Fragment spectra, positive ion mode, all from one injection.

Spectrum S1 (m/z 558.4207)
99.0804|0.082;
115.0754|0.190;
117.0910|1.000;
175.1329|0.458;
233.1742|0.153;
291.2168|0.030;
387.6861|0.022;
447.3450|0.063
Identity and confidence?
Tentatively PPG (9), CC(O)COC(C)COC(C)COC(C)COC(C)COC(C)COC(C)COC(C)COC(C)CO (C27H56O10, [M+NH4]+). Likely class: Organooxygen compounds. Confidence 0.67. Observed at 4.0 min.
Peak assignments: 233.1742 = C12H25O4+ | 175.1329 = C9H19O3+ | 117.0910 = C6H13O2+ | 115.0754 = C6H11O2+ | 99.0804 = C6H11O+
Structure candidates for C27H56O10 [M+NH4]+, most likely first: PPG (9), CC(O)COC(C)COC(C)COC(C)COC(C)COC(C)COC(C)COC(C)COC(C)CO 0.67 | not listed 0.33

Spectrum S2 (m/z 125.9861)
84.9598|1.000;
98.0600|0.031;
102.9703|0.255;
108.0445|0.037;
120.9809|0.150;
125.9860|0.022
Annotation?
Probably not a sample metabolite as such: calcium adduct ion, CaC3H4NO2+. Confidence 0.65. Observed at 3.8 min.

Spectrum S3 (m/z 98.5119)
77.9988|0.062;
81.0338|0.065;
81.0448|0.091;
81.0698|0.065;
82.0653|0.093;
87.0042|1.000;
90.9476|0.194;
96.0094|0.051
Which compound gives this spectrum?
No confident match or formula. Observed at 4.0 min.

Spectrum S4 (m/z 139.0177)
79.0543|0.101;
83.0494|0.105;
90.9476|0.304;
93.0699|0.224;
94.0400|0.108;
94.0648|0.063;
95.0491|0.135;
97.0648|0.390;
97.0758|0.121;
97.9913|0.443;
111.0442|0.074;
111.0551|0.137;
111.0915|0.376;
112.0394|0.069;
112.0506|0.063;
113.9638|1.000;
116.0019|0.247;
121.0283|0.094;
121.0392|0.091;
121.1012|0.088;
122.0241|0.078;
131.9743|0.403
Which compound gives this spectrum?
Likely inorganic or metal-containing ion. A better scan would help confirm this. Confidence 0.78. Observed at 4.1 min.

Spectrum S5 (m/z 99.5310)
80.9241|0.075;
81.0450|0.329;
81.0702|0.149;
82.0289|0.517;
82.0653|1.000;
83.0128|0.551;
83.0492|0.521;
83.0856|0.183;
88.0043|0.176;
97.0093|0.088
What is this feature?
Unassigned. Observed at 3.9 min.

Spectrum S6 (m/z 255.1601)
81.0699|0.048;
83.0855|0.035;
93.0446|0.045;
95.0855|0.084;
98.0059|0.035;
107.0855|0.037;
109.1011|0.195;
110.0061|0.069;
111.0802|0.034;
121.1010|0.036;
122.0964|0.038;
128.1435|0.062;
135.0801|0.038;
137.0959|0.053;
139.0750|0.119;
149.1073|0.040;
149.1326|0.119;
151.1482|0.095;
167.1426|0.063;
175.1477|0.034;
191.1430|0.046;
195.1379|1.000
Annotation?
Tentative formulas, best first: C14H23O4+ (77% of fragment height). By mass alone: 151.1482 C11H19+, 149.1326 C11H17+, 109.1011 C8H13+, 95.0855 C7H11+. Observed at 3.8 min.

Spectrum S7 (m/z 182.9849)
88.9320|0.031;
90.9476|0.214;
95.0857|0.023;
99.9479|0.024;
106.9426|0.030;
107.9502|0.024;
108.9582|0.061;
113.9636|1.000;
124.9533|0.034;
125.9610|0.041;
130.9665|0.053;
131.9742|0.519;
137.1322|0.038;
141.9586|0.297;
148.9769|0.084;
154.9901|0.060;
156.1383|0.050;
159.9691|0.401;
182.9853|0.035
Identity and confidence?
Likely inorganic or metal-containing ion. Confidence 0.80. Observed at 4.0 min.

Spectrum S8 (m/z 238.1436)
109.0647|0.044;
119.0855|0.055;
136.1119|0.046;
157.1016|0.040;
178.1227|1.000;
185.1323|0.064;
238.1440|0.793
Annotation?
Likely formula C13H19NO3 ([M+H]+, ion C13H20NO3+). Confidence 0.85. Observed at 3.8 min.
Peak assignments: 238.1440 = precursor | 178.1227 = C11H16NO+ loss of C2H4O2 | 136.1119 = C9H14N+ | 119.0855 = C9H11+ | 109.0647 = C7H9O+

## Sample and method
Organism or sample type: Homo sapiens
MS platform: Q Exactive
Run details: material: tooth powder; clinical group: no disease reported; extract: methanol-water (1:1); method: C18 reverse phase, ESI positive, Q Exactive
Dataset: phase2 1000 teeth
